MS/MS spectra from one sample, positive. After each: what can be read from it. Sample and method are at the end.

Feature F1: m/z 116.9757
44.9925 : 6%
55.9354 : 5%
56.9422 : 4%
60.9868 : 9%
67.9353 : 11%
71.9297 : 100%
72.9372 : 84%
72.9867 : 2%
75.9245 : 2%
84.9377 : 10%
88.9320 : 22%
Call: Likely inorganic or metal-containing ion.

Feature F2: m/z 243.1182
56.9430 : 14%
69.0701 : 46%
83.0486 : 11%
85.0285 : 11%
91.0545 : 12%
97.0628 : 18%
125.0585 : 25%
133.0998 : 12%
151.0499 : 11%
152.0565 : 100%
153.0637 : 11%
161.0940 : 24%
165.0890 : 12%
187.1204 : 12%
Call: By mass alone: 91.0545 C7H7+, 69.0701 C5H9+. No confident formula. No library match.

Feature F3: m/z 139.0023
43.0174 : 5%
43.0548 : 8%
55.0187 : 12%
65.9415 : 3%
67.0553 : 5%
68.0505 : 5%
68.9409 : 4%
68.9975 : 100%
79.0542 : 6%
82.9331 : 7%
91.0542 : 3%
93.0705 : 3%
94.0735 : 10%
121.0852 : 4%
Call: Tentative composition C6H3O4+.
Annotated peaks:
55.0187 C3H3O+ (loss of C3O3)
68.9975 C3HO2+ (loss of C3H2O2)

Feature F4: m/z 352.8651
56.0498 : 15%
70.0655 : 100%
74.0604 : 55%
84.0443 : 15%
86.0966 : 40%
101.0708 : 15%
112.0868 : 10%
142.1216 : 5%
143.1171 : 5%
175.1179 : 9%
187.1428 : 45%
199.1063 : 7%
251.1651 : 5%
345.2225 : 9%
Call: By mass alone: 101.0708 C4H9N2O+, 86.0966 C5H12N+, 84.0443 C4H6NO+, 74.0604 C3H8NO+, 70.0655 C4H8N+, 56.0498 C3H6N+. Often a marker: 86.0966 (leucine or isoleucine immonium), 70.0655 (proline immonium); isomers are possible. No confident formula. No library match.

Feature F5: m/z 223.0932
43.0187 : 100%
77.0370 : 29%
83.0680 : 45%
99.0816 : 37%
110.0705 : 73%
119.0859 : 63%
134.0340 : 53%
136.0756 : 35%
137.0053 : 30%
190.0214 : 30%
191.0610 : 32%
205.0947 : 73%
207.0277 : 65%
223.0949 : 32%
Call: By mass alone: 43.0187 C2H3O+. No confident formula. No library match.

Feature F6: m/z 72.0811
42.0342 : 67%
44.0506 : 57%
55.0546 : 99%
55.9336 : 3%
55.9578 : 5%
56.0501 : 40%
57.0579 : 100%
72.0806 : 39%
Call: Tentative composition C4H10N+.
Annotated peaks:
42.0342 C2H4N+ (loss of C2H6)
44.0506 C2H6N+ (loss of C2H4)
55.0546 C4H7+ (loss of NH3)
56.0501 C3H6N+ (loss of CH4)
72.0806 precursor

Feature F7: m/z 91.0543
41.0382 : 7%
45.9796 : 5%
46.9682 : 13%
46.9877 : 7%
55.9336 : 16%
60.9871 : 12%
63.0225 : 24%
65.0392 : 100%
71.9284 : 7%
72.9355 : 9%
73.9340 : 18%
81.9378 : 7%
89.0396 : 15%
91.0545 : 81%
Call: Tentative composition C7H7+.
Annotated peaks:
41.0382 C3H5+ (loss of C4H2)
63.0225 C5H3+ (loss of C2H4)
65.0392 C5H5+ (loss of C2H2)
91.0545 precursor

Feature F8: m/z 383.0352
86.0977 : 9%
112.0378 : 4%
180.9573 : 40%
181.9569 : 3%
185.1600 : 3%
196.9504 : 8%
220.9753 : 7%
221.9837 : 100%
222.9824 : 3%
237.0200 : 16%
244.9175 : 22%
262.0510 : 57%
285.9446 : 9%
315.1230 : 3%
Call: Likely inorganic or metal-containing ion.

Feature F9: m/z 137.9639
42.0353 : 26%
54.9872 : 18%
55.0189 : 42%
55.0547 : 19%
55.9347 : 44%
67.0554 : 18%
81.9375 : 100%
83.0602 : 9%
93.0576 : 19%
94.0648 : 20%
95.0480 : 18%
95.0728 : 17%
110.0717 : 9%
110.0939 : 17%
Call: No confident formula. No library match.

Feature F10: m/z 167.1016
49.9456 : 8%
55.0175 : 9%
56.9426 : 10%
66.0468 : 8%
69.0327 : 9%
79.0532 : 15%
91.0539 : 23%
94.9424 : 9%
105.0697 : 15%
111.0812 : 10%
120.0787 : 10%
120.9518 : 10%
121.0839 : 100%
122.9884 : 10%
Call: No confident formula. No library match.

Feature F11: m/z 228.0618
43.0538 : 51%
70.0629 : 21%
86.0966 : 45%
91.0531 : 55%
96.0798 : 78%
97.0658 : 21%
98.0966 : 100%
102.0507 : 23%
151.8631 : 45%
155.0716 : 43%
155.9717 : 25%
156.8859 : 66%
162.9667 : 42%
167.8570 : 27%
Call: By mass alone: 86.0966 C5H12N+, 43.0538 C3H7+. Often a marker: 86.0966 (leucine or isoleucine immonium); isomers are possible. No confident formula. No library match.

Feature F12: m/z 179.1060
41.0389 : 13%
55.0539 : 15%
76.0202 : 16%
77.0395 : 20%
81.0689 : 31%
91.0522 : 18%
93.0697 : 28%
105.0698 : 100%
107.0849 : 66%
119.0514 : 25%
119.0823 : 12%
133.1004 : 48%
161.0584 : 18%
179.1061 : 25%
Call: Likely formula C11H14O2 ([M+H]+, ion C11H15O2+).
Candidates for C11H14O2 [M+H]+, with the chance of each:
CC12CCC(=O)C=C1CCCC2=O 0.14
something else 0.86
Annotated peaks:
41.0389 C3H5+ (loss of C8H10O2)
55.0539 C4H7+ (loss of C7H8O2)
77.0395 C6H5+ (loss of C5H10O2)
81.0689 C6H9+ (loss of C5H6O2)
93.0697 C7H9+ (loss of C4H6O2)
105.0698 C8H9+ (loss of C3H6O2)
107.0849 C8H11+ (loss of C3H4O2)
133.1004 C10H13+ (loss of CH2O2)
179.1061 precursor

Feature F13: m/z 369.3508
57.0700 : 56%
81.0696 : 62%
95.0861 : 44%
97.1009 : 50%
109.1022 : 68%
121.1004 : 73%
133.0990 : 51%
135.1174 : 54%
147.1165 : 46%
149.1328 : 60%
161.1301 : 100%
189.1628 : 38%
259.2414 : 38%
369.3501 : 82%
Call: By mass alone: 149.1328 C11H17+, 147.1165 C11H15+, 135.1174 C10H15+, 109.1022 C8H13+, 97.1009 C7H13+, 95.0861 C7H11+, 81.0696 C6H9+, 57.0700 C4H9+. No confident formula. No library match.

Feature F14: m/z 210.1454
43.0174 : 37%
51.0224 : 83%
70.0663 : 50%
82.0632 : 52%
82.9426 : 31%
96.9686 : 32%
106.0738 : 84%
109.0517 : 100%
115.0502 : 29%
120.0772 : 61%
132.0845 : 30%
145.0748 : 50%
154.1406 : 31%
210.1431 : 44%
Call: By mass alone: 43.0174 C2H3O+. No confident formula. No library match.

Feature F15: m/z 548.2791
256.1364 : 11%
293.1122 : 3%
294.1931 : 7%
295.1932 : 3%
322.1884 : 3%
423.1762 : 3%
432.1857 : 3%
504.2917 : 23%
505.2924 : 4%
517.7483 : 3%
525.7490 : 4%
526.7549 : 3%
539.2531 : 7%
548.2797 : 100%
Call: No confident formula. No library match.

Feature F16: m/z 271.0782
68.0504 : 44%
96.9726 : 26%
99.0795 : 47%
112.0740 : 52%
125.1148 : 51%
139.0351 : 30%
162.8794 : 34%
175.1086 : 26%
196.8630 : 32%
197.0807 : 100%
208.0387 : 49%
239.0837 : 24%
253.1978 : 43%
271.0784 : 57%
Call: Losses from the precursor: C5H8O4 to 139.0351. By mass alone: 68.0504 C4H6N+. No confident formula. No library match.

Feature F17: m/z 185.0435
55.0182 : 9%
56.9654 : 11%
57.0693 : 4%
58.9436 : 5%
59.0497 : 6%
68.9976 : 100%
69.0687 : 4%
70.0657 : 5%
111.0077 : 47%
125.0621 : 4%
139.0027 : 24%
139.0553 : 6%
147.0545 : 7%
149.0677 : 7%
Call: Likely formula C8H8O5 ([M+H]+, ion C8H9O5+).
Annotated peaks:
55.0182 C3H3O+ (loss of C5H6O4)
68.9976 C3HO2+ (loss of C5H8O3)
111.0077 C5H3O3+ (loss of C3H6O2)

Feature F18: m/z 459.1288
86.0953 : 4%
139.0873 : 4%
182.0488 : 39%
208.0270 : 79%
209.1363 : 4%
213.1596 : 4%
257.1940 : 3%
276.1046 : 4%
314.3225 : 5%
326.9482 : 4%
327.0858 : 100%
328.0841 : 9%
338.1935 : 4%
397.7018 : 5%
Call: [M+H]+ of C16H22N6O8S, probably CSc1nc(NC(=O)NC(C(=O)O)C(C)O)c2ncn(C3OC(CO)C(O)C3O)c2n1.
Candidates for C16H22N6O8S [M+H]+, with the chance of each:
CSc1nc(NC(=O)NC(C(=O)O)C(C)O)c2ncn(C3OC(CO)C(O)C3O)c2n1 0.72
something else 0.28
Annotated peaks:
86.0953 C5H12N+
139.0873 C7H11N2O+
327.0858 C11H15N6O4S+ (piece *n1cnc2c(NC(=O)NC(C(=O)O)C(C)O)nc(SC)nc21)

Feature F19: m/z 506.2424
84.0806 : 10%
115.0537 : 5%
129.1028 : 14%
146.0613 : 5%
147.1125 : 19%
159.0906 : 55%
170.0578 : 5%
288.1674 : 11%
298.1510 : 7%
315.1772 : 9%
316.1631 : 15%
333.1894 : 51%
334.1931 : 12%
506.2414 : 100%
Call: By mass alone: 129.1028 C6H13N2O+, 115.0537 C9H7+, 84.0806 C5H10N+. Often a marker: 84.0806 (lysine or pipecolate immonium); isomers are possible. No confident formula. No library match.

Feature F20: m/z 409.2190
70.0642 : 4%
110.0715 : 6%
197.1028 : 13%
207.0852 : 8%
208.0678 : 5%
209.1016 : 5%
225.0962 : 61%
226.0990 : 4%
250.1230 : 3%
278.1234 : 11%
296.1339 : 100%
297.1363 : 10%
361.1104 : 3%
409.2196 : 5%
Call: Tentative composition C18H29N6O5+.
Annotated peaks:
70.0642 C4H8N+
110.0715 C5H8N3+
197.1028 C8H13N4O2+
209.1016 C9H13N4O2+
225.0962 C9H13N4O3+ (loss of C9H16N2O2)
278.1234 C12H16N5O3+ (loss of C6H13NO2)
296.1339 C12H18N5O4+ (loss of C6H11NO)
409.2196 precursor

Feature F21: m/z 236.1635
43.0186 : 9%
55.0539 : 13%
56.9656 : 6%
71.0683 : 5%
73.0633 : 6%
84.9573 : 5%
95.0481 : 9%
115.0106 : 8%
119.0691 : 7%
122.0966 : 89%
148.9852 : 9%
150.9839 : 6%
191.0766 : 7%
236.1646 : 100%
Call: Tentative composition C14H22NO2+.
Annotated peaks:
43.0186 C2H3O+ (loss of C12H19NO)
55.0539 C4H7+ (loss of C10H15NO2)
95.0481 C6H7O+ (loss of C8H15NO)
122.0966 C8H12N+ (loss of C6H10O2)
236.1646 precursor

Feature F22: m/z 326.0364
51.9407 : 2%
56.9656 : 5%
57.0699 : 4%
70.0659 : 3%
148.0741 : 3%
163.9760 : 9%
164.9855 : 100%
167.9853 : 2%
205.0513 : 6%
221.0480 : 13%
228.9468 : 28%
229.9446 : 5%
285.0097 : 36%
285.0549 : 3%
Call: Likely metal adduct ion.

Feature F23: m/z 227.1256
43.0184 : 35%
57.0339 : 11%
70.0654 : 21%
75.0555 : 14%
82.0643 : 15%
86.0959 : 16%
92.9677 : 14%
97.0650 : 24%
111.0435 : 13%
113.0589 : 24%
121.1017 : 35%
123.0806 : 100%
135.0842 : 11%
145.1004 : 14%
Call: By mass alone: 86.0959 C5H12N+, 75.0555 C2H7N2O+, 70.0654 C4H8N+, 57.0339 C3H5O+, 43.0184 C2H3O+. Often a marker: 86.0959 (leucine or isoleucine immonium), 70.0654 (proline immonium); isomers are possible. No confident formula. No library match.

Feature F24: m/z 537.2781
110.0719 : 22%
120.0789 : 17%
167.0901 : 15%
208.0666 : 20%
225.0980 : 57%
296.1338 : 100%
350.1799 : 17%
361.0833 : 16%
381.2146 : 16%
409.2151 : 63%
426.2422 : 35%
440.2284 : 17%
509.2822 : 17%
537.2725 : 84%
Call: Losses from the precursor: CO to 509.2822. No confident formula. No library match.

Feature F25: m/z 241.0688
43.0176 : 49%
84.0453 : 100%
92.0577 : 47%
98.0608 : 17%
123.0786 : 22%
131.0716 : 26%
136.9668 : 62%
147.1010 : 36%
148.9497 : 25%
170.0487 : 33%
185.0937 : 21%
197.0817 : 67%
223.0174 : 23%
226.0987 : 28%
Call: By mass alone: 98.0608 C5H8NO+, 84.0453 C4H6NO+, 43.0176 C2H3O+. Often a marker: 84.0453 (glutamate or glutamine fragment); isomers are possible. No confident formula. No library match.

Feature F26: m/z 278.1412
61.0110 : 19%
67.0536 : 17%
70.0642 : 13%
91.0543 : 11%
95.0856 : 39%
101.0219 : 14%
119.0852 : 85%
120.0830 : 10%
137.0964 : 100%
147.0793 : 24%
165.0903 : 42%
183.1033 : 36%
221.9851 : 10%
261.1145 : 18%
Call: Likely formula C12H20O4S ([M+NH4]+, ion C12H24NO4S+).
Annotated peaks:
61.0110 C2H5S+
67.0536 C5H7+
91.0543 C7H7+ (loss of C5H17NO4S)
95.0856 C7H11+ (loss of C5H13NO4S)
101.0219 C4H5O3+ (loss of C8H19NOS)
119.0852 C9H11+ (loss of C3H13NO4S)
137.0964 C9H13O+ (loss of C3H11NO3S)
147.0793 C10H11O+ (loss of C2H13NO3S)
165.0903 C10H13O2+ (loss of C2H11NO2S)
261.1145 C12H21O4S+ (loss of NH3)

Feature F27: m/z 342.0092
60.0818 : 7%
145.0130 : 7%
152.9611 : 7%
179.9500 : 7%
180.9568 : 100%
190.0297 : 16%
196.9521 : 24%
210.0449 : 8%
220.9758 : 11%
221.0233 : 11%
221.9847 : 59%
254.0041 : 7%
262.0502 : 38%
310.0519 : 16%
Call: Losses from the precursor: SO3 to 262.0502. By mass alone: 60.0818 C3H10N+. No confident formula. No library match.

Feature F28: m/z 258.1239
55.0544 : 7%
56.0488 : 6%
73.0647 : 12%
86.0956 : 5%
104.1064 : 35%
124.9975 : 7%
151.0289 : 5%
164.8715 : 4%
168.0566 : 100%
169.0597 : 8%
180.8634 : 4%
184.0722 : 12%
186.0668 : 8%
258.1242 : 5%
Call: Tentative composition C14H16N3O2+.
Annotated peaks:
55.0544 C4H7+
56.0488 C3H6N+
73.0647 C4H9O+ (loss of C10H7N3O)
186.0668 C10H8N3O+ (loss of C4H8O)
258.1242 precursor

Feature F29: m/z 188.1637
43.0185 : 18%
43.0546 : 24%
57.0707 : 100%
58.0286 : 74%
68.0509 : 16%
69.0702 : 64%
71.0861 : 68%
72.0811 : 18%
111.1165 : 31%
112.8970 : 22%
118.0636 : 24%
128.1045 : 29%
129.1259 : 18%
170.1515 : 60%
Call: Likely formula C10H21NO2 ([M+H]+, ion C10H22NO2+).
Annotated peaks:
43.0185 C2H3O+ (loss of C8H19NO)
43.0546 C3H7+ (loss of C7H15NO2)
57.0707 C4H9+ (loss of C6H13NO2)
58.0286 C2H4NO+ (loss of C8H18O)
69.0702 C5H9+ (loss of C5H13NO2)
71.0861 C5H11+ (loss of C5H11NO2)
72.0811 C4H10N+ (loss of C6H12O2)
111.1165 C8H15+ (loss of C2H7NO2)
129.1259 C8H17O+ (loss of C2H5NO)

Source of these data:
Organism or sample type: Homo sapiens
Acquired on: 6545 Q-TOF LC/MS
Data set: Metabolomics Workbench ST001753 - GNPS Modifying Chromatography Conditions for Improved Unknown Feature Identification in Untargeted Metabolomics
